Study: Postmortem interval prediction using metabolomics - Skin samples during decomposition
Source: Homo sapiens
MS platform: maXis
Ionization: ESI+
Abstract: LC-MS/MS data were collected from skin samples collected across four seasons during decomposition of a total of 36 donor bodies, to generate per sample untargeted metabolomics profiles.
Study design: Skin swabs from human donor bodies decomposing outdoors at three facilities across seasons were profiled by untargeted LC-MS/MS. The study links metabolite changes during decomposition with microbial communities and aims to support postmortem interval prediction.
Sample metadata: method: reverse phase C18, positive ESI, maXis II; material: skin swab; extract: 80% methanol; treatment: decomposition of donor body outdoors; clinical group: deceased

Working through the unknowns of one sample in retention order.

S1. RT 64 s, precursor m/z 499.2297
187.178	14
193.129	14
213.149	21	C12H21O3+
261.068	10
261.109	30	C13H18NaO4+
275.065	16
337.098	18
338.058	12
339.095	12
354.972	13
365.138	100	C20H22NaO5+
366.145	37
367.141	11	C18H23O8+
433.074	15
Call: Likely formula C13H18O4 ([2M+Na]+, ion C26H36NaO8+). Another ion of the same compound would help confirm this.

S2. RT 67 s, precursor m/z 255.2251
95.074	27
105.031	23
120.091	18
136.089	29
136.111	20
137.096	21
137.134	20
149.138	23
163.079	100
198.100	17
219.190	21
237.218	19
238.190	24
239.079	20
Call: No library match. Formula: undetermined.

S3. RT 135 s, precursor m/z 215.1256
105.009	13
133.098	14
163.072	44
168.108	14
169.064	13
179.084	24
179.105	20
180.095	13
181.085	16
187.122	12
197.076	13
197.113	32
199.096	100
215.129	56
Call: Ion formula probably C11H19O4+. The call may need more than this one scan.
